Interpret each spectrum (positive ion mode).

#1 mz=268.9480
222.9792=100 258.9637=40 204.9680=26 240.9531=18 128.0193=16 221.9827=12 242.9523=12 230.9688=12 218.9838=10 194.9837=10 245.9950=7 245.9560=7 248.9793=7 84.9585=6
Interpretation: Likely inorganic or metal-containing ion. Elutes at 0.6 min.

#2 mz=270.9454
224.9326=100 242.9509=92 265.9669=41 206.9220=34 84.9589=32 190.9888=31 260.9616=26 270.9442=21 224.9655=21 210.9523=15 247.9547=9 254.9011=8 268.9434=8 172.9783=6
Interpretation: Likely inorganic or metal-containing ion. Elutes at 0.6 min.

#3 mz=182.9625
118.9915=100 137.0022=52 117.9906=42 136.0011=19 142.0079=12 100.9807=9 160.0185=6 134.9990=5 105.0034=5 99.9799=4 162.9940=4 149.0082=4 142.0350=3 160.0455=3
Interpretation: Likely inorganic or metal-containing ion. This scan alone may not settle the call. Elutes at 0.6 min.

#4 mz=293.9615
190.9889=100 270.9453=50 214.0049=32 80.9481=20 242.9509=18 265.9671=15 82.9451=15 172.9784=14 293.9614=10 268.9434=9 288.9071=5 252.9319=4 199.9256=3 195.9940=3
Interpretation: Likely inorganic or metal-containing ion. Elutes at 0.6 min.

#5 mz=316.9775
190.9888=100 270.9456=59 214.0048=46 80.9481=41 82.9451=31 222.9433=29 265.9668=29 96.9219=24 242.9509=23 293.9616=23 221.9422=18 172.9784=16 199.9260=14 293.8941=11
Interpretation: Likely inorganic or metal-containing ion. Elutes at 0.6 min.

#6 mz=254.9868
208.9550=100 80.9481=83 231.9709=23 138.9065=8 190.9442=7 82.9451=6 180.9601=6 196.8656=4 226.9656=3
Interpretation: Likely inorganic or metal-containing ion. Elutes at 0.6 min.

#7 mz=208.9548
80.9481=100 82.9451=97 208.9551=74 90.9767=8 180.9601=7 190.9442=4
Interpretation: Likely inorganic or metal-containing ion. Elutes at 0.6 min.

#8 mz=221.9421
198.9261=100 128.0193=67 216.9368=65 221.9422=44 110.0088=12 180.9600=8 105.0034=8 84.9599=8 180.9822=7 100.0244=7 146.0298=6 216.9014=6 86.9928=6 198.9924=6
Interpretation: Likely metal adduct ion. Elutes at 0.6 min.

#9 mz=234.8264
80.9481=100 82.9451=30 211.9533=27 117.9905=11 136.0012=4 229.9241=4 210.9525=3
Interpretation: Likely inorganic or metal-containing ion. Elutes at 0.7 min.

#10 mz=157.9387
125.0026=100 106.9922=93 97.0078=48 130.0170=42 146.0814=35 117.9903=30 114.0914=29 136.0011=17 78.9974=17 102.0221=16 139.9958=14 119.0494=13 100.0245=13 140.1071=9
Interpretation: Likely inorganic or metal-containing ion. This scan alone may not settle the call. Elutes at 0.7 min.

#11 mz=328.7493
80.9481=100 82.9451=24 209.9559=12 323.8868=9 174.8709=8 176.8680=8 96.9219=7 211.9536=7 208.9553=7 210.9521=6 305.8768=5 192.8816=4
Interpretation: Likely inorganic or metal-containing ion. Elutes at 0.7 min.

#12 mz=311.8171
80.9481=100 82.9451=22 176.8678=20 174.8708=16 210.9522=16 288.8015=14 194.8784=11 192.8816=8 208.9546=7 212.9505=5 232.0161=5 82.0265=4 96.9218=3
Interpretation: Likely inorganic or metal-containing ion. Elutes at 0.7 min.

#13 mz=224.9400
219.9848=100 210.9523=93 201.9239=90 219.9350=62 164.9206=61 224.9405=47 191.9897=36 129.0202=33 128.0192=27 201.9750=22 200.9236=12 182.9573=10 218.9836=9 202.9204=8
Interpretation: Likely inorganic or metal-containing ion. This scan alone may not settle the call. Elutes at 0.7 min.

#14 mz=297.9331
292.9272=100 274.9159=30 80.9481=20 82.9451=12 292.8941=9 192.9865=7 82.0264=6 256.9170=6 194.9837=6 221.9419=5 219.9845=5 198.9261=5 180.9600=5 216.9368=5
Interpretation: Likely inorganic or metal-containing ion. Elutes at 0.7 min.

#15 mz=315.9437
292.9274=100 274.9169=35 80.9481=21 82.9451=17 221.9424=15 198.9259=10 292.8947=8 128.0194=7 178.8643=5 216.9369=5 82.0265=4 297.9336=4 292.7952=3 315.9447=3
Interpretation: Likely inorganic or metal-containing ion. Elutes at 0.7 min.

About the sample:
Source given for the study: environmental samples
Acquired on: Q Exactive
Material: reef water dissolved organic matter
Setting: coral reef
Study: Moorea2021 Diel PearlJam Recharge
